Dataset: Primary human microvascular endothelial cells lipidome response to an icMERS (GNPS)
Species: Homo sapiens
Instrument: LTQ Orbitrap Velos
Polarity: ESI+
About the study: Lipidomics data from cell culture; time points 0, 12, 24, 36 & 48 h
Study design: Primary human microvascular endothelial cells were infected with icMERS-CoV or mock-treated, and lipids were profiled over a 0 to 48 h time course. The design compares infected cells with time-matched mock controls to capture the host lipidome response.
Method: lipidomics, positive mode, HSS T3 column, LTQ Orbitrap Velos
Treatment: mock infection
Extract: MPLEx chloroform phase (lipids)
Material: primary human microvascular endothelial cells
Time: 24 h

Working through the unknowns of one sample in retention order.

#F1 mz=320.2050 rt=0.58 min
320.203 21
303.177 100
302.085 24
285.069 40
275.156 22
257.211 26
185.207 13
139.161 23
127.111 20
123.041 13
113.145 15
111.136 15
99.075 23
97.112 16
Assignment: By mass alone: 127.111 C8H15O+.

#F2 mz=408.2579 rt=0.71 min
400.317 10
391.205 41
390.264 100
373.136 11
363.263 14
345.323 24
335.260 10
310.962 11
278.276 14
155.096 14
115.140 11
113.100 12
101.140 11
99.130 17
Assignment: Unassigned.

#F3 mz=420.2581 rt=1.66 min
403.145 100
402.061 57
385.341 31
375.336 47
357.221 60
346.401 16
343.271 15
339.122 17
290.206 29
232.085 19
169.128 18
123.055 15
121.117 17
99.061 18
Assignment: By mass alone: 123.055 C6H7N2O+.

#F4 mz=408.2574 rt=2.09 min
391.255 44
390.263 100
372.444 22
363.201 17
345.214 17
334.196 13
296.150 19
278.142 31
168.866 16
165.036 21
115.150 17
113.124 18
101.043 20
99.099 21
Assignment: Mass differences fit C2H7N to 363.201.

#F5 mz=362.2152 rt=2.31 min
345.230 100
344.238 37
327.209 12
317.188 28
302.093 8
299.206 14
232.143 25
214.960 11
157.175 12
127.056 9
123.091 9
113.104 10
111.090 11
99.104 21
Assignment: By mass alone: 123.091 C7H11N2+.

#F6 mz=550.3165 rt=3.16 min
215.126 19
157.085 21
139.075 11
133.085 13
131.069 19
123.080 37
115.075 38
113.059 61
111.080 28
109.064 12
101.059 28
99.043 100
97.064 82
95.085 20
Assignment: Formula candidates: C26H48NO11+, score 0.33. By mass alone: 113.059 C6H9O2+, 99.043 C5H7O2+, 97.064 C6H9O+.

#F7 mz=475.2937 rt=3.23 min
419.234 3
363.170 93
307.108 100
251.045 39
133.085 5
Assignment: Fragment formulas: 363.170 C20H28O4P+, 307.108 C16H20O4P+, 251.045 C12H12O4P+. [M+H]+ of C28H43O4P; best candidate, uncertain: bis(2,4-ditert-butylphenyl) hydrogen phosphate, CC(C)(C)c1ccc(OP(=O)(O)Oc2ccc(C(C)(C)C)cc2C(C)(C)C)c(C(C)(C)C)c1. Likely class: Organic phosphoric acids and derivatives. (p = 0.59).
Chance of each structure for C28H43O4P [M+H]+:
bis(2,4-ditert-butylphenyl) hydrogen phosphate, CC(C)(C)c1ccc(OP(=O)(O)Oc2ccc(C(C)(C)C)cc2C(C)(C)C)c(C(C)(C)C)c1, p=0.59
other, p=0.41

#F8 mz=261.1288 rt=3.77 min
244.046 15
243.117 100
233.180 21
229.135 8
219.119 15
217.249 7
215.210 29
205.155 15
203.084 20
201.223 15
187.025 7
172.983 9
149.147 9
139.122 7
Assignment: Mass differences fit C2H2O to 219.119.

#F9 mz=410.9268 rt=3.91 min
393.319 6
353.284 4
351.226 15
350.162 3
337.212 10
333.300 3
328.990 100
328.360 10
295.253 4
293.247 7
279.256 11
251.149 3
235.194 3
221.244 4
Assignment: Reads as inorganic or metal-containing ion. This scan alone may not settle the call. (p = 0.78)

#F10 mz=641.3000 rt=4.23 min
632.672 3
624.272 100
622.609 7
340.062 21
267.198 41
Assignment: Formula candidates: C32H46N2NaO10+, score 0.25.

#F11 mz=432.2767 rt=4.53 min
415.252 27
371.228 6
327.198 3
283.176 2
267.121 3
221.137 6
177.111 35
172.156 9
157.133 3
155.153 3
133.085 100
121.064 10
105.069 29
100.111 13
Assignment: Assigned ions: 415.252 C18H39O10+, 177.111 C8H17O4+, 133.085 C6H13O3+, 105.069 C8H9+. Likely Nonaethylene glycol, OCCOCCOCCOCCOCCOCCOCCOCCOCCO (C18H38O10, [M+NH4]+). Likely class: Organooxygen compounds. (p = 0.75).
Chance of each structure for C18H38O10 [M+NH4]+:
Nonaethylene glycol, OCCOCCOCCOCCOCCOCCOCCOCCOCCO, p=0.75
other, p=0.25

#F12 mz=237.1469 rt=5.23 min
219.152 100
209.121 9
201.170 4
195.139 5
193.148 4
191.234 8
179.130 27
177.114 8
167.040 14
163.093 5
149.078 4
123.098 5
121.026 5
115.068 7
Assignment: The ion is C14H21O3+. This scan alone may not settle the call. Some main peaks are unassigned, so the spectrum may be mixed.

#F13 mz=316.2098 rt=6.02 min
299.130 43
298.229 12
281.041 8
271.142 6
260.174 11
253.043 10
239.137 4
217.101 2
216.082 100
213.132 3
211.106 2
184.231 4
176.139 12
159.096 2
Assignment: The ion is C16H30NO5+. This scan alone may not settle the call. Some main peaks are unassigned, so the spectrum may be mixed.

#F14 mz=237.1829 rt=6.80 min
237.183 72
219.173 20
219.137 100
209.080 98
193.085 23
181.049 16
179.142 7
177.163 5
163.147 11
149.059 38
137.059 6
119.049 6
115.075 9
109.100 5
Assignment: Likely formula C15H24O2 ([M+H]+, ion C15H25O2+). Some main peaks are unassigned, so the spectrum may be mixed.

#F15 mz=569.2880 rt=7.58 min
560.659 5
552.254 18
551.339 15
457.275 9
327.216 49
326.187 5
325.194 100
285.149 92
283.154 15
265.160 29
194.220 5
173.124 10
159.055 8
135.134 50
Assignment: Best ion formula, uncertain: C36H41O6+. This scan alone may not settle the call.

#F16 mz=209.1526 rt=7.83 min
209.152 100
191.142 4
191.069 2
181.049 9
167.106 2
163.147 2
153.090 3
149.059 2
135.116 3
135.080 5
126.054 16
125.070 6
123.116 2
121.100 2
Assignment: Likely formula C13H20O2 ([M+H]+, ion C13H21O2+).

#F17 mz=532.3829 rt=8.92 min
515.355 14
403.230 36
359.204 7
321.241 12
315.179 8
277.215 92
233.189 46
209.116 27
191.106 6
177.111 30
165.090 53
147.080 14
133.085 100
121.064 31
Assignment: Main product ions: 277.215 C18H29O2+, 165.090 C10H13O2+. Likely CC(C)(C)CC(C)(C)c1ccc(OCCOCCOCCOCCOCCOCCOCCO)cc1 (C28H50O8, [M+NH4]+). Likely class: Benzene and substituted derivatives. (p = 0.74).
Chance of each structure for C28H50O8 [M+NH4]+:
CC(C)(C)CC(C)(C)c1ccc(OCCOCCOCCOCCOCCOCCOCCO)cc1, p=0.74
other, p=0.26

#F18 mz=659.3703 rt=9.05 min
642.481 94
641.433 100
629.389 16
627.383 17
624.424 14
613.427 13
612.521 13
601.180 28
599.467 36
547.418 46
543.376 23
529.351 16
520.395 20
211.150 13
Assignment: Best ion formula, uncertain: C32H55N2O12+. Another ion of the same compound would help confirm this. Some main peaks are unassigned, so the spectrum may be mixed.

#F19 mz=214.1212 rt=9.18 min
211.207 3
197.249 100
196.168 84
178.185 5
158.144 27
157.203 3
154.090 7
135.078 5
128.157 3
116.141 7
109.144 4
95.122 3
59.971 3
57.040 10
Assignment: The ion is C14H16NO+. This scan alone may not settle the call. Some main peaks are unassigned, so the spectrum may be mixed.

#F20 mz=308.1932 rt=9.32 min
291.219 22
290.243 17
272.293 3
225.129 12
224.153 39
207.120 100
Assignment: The ion is C16H26N3O3+. This scan alone may not settle the call. Some main peaks are unassigned, so the spectrum may be mixed.

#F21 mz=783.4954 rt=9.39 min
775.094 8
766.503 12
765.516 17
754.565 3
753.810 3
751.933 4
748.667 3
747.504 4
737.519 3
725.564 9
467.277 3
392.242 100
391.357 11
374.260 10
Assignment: Best ion formula, uncertain: C42H67N6O8+. Another ion of the same compound would help confirm this. (p = 0.70)

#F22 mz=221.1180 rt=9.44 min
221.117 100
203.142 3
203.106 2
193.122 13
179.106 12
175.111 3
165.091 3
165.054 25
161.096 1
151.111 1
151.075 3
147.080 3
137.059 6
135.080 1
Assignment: Likely formula C13H16O3 ([M+H]+, ion C13H17O3+). (p = 0.83)

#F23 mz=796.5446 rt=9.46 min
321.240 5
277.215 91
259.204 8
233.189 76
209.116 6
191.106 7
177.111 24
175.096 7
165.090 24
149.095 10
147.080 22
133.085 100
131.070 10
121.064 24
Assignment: By mass alone: 133.085 C6H13O3+, 131.070 C6H11O3+, 121.064 C8H9O+. Possible markers: 133.085 (polyethylene glycol unit).

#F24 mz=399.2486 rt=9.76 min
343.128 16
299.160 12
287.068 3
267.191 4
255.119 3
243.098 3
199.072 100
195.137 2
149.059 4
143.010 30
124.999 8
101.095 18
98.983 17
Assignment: Fragment formulas: 199.072 C6H16O5P+, 143.010 C2H8O5P+, 101.095 C6H13O+, 98.983 H4O4P+. Likely Tri(butoxyethyl)phosphate, CCCCOCCOP(=O)(OCCOCCCC)OCCOCCCC (C18H39O7P, [M+H]+). Likely class: Organic phosphoric acids and derivatives. (p = 0.89).
Chance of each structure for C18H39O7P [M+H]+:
Tri(butoxyethyl)phosphate, CCCCOCCOP(=O)(OCCOCCCC)OCCOCCCC, p=0.89
other, p=0.11

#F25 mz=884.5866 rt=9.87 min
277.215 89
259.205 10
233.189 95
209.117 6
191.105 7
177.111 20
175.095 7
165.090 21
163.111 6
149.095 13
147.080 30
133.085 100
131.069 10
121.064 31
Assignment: Likely formula C44H82O16 ([M+NH4]+, ion C44H86NO16+). (p = 0.72).
Chance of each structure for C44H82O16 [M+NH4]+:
CC(C)(C)CC(C)(C)c1ccc(OCCOCCOCCOCCOCCOCCOCCOCCOCCOCCOCCOCCOCCOCCOCCO)cc1, p=0.24
CCCCCCCCc1ccc(OCCOCCOCCOCCOCCOCCOCCOCCOCCOCCOCCOCCOCCOCCOCCO)cc1, p=0.12
other, p=0.64

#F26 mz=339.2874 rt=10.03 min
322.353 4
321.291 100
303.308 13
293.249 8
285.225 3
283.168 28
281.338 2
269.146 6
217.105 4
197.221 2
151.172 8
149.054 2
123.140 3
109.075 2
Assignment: The ion is C21H39O3+. This scan alone may not settle the call. Some main peaks are unassigned, so the spectrum may be mixed.

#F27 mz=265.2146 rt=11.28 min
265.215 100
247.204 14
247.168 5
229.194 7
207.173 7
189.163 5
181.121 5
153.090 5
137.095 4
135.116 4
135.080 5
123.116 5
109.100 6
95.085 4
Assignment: Peaks explained: 247.204 C17H27O+, 229.194 C17H25+, 207.173 C14H23O+, 109.100 C8H13+. The ion is C17H29O2+. (p = 0.99)

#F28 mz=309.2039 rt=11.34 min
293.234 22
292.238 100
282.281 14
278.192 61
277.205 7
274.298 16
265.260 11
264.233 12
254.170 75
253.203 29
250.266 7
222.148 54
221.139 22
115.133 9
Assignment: The ion is C18H29O4+. This scan alone may not settle the call. Some main peaks are unassigned, so the spectrum may be mixed.

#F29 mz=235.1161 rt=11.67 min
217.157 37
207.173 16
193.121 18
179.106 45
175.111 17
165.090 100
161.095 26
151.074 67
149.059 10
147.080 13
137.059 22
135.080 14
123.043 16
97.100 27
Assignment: By mass alone: 135.080 C9H11O+, 97.100 C7H13+.
